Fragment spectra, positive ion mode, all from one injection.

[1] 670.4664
653.4420 <1000> = C40H61O7+
670.4683 <432> = C40H64NO7+ precursor
105.0707 <118> = C8H9+
533.3822 <74> = C32H53O6+
413.3267 <68> = C24H45O5+
-> [M+NH4]+ of C40H60O7; a weak lead is CCCCCCCCCCCCCCCCCC(=O)OCC(O)C1OC(c2ccc(C)cc2)OC2COC(c3ccc(C)cc3)OC21 or something close to it. Confidence 0.59. Retention 5.8 min.
Structure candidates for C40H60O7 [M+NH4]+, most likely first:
- CCCCCCCCCCCCCCCCCC(=O)OCC(O)C1OC(c2ccc(C)cc2)OC2COC(c3ccc(C)cc3)OC21: 59%
- not listed: 41%

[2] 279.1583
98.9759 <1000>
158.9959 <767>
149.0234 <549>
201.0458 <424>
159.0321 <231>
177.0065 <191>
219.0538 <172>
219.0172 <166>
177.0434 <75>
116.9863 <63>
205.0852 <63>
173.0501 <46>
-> Probably not a sample metabolite as such: calcium adduct ion, CaC10H27N2O4+. Confidence 0.73. Retention 3.5 min.

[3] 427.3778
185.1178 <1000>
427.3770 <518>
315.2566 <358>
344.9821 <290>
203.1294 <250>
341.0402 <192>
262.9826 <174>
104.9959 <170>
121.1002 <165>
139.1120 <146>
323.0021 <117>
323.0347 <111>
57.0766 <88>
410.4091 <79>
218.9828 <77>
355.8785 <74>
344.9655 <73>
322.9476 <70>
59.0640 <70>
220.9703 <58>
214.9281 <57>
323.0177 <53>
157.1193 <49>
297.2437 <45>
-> Ion formula C26H51O4+; adduct and structure open. This scan alone may not settle the call. Retention 5.6 min.

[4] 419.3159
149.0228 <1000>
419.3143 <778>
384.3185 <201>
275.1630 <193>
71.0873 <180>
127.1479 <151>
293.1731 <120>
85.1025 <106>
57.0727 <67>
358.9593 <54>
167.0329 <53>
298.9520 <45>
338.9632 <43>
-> Low-mass fragments fit 127.1479 C9H19+. Candidate ion formulas, none certain: C26H43O4+ (score 0.41, explains 33%). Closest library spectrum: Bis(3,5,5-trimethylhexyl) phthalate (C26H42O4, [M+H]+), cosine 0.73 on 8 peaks; too weak to name it. Retention 4.9 min.

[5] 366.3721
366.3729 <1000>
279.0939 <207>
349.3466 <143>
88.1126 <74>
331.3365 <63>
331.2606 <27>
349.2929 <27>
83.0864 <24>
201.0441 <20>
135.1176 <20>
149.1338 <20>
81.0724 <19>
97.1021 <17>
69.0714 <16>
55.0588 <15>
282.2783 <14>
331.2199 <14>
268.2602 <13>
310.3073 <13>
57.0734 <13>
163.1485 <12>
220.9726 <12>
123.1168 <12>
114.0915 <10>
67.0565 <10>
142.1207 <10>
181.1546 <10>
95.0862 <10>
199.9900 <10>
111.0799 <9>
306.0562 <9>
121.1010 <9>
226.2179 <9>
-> Losses from the precursor: NH3 to 349.3466, H2O + NH3 to 331.3365. Low-mass fragments fit 163.1485 C12H19+, 135.1176 C10H15+, 123.1168 C9H15+, 114.0915 C6H12NO+, 88.1126 C5H14N+. Formula: undetermined. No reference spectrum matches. Retention 5.4 min.

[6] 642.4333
625.4078 <1000> = C38H57O7+
642.4346 <454> = C38H60NO7+ precursor
105.0703 <137> = C8H9+
505.3490 <78>
385.2945 <68> = C22H41O5+
-> Best ion formula, uncertain: C38H60NO7+. Confidence 0.51. Retention 5.0 min.
Structure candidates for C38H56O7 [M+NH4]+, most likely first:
- CCCCCCCCCCCCCCCC(=O)OCC(O)C1OC(c2ccc(C)cc2)OC2COC(c3ccc(C)cc3)OC21 (in silico): 10%
- not listed: 90%

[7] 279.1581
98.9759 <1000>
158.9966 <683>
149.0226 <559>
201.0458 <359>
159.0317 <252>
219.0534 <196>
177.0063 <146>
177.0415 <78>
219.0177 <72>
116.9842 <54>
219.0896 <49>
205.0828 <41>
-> Probably not a sample metabolite as such: calcium adduct ion, CaC10H27N2O4+. Confidence 0.73. Retention 6.7 min.

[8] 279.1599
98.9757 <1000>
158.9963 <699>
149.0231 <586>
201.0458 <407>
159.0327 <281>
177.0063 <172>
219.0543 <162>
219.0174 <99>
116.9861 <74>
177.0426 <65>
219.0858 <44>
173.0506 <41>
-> Probably not a sample metabolite as such: calcium adduct ion, CaC10H27N2O4+. Confidence 0.73. Retention 5.9 min.

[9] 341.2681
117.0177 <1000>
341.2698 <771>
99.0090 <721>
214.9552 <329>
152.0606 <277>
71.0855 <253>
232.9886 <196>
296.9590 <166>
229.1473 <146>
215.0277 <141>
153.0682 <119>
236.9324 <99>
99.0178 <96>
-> Best ion formula, uncertain: C20H37O4+. The call may need more than this one scan. Retention 3.5 min.

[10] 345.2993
327.2891 <1000> = C20H39O3+
253.2518 <256> = C17H33O+
345.3001 <248> = C20H41O4+ precursor
328.0815 <213>
262.9814 <109>
57.0727 <71>
71.0874 <59>
95.0868 <56>
271.2628 <53> = C17H35O2+
109.1021 <41> = C8H13+
-> Tentatively the lipid MG 17:0 (C20H40O4, [M+H]+). This scan alone may not settle the call. Confidence 0.50. Retention 3.3 min.

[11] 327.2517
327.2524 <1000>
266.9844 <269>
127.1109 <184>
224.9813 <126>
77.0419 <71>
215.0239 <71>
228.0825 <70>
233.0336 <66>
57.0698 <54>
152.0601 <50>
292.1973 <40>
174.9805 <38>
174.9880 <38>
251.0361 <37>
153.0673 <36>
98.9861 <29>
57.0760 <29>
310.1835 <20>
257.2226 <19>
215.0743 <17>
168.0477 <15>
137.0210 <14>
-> Best ion formula, uncertain: C19H35O4+. The call may need more than this one scan. Retention 6.4 min.

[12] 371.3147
129.0541 <1000> = C6H9O3+
371.3136 <805> = C22H43O4+ precursor
59.0629 <333>
111.0443 <280> = C6H7O2+
268.9748 <267>
147.0650 <255> = C6H11O4+
259.1895 <245> = C14H27O4+
101.0599 <239> = C5H9O2+
241.1787 <173>
271.9377 <60>
57.0729 <60>
71.0874 <60>
166.9520 <50>
-> [M+H]+ of C22H42O4; best candidate, uncertain: Di(2-ethylhexyl) adipate, CCCCC(CC)COC(=O)CCCCC(=O)OCC(CC)CCCC. This scan alone may not settle the call. Confidence 0.61. Retention 4.2 min.
Structure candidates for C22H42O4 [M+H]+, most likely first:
- Di(2-ethylhexyl) adipate, CCCCC(CC)COC(=O)CCCCC(=O)OCC(CC)CCCC: 61%
- Dioctyl adipate, CCCCCCCCOC(=O)CCCCC(=O)OCCCCCCCC: 9%
- not listed: 30%

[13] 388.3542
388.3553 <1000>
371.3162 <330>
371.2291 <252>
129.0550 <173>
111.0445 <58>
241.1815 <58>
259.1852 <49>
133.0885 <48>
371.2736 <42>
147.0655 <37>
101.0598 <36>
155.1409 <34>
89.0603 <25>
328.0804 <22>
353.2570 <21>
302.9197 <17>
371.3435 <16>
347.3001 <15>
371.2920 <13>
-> Low-mass fragments fit 129.0550 C6H9O3+, 111.0445 C6H7O2+, 101.0598 C5H9O2+, 89.0603 C4H9O2+. Formula: undetermined. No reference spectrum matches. Retention 5.5 min.

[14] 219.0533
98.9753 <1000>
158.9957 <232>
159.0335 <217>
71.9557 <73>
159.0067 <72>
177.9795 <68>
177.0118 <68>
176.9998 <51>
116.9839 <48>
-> Likely metal adduct ion. Confidence 0.60. Retention 6.4 min.

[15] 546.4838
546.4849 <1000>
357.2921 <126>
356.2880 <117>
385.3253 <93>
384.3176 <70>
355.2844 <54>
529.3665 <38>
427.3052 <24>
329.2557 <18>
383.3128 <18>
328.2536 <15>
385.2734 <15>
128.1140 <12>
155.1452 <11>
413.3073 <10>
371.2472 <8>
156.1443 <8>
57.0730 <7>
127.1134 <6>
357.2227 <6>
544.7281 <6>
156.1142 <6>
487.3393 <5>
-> Ion formula C33H65NNaO3+; adduct and structure open. This ion alone may not settle the call. Retention 6.6 min.

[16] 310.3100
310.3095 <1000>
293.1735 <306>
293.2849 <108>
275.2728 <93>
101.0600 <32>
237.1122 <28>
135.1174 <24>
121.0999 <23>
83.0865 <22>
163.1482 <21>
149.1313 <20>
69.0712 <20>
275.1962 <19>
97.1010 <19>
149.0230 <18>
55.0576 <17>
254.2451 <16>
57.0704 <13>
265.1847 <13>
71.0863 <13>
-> Best ion formula, uncertain: C20H40NO+. The call may need more than this one scan. Retention 3.6 min.

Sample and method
Run type: standard
Material: lipid standards
Method: positive mode
Title: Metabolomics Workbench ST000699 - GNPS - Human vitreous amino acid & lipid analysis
